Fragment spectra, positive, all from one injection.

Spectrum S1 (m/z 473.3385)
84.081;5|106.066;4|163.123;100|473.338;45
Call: Best ion formula, uncertain: C28H45N2O4+. Observed at 4.2 min.
Peaks:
  84.081: C5H10N+
  106.066: C7H8N+
  163.123: C10H15N2+
  473.338: C28H45N2O4+ precursor

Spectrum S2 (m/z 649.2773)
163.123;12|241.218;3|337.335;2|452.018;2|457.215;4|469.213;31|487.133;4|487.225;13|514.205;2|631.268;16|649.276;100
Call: Mass differences fit H2O to 631.268, C6H10O5 to 487.225. Observed at 1.9 min.

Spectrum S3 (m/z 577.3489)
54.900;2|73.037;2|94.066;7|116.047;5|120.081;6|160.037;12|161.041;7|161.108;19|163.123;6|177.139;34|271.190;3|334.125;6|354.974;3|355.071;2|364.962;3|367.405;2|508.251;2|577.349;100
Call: By mass alone: 163.123 C10H15N2+, 161.108 C10H13N2+, 120.081 C8H10N+, 94.066 C6H8N+. Possible markers: 120.081 (phenylalanine immonium). Observed at 1.8 min.

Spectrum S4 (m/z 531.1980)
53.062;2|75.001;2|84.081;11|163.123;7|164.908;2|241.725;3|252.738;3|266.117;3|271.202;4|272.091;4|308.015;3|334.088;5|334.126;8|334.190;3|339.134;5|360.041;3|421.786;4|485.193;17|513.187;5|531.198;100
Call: Mass differences fit CH2O2 to 485.193. By mass alone: 84.081 C5H10N+. Possible markers: 84.081 (lysine or pipecolate immonium). Candidate ion formulas, none certain: C24H31ClF3N4O4+ (68% of fragment height). Observed at 1.8 min.

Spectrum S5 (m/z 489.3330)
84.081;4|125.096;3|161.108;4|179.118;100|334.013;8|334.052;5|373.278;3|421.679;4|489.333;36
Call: Candidate ion formulas, none certain: C28H45N2O5+ (65% of fragment height). Observed at 4.4 min.

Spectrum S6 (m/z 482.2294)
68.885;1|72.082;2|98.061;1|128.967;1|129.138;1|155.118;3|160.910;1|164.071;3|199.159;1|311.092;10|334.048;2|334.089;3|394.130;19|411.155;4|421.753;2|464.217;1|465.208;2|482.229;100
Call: Best ion formula, uncertain: C24H34NO9+. What was isolated is the M+2 isotope of that ion. Observed at 3.6 min.

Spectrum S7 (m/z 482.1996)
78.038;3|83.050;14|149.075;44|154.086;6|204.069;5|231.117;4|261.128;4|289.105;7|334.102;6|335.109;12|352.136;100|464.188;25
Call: C19H36N3O7S2+; most likely C19H35N3O7S2 as [M+H]+. No structure assigned. Observed at 3.7 min.
Peaks:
  83.050: C5H7O+
  149.075: C5H13N2OS+
  154.086: C8H12NO2+
  334.102: C10H24NO7S2+
  335.109: C16H19N2O4S+
  352.136: C13H26N3O4S2+
  464.188: C19H34N3O6S2+

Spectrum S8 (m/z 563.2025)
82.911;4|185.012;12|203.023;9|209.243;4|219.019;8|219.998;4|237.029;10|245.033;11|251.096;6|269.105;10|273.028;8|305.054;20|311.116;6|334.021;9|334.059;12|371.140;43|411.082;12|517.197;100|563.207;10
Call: Candidate ion formulas, none certain: C30H31N2O9+ (88% of fragment height). Observed at 4.2 min.

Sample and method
Organism: Nicotiana tabacum
MS platform: Orbitrap Fusion
Material: leaf
Setting: botanical garden, adult live plants
Title: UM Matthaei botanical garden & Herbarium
Keywords: Plant peptides
Accession: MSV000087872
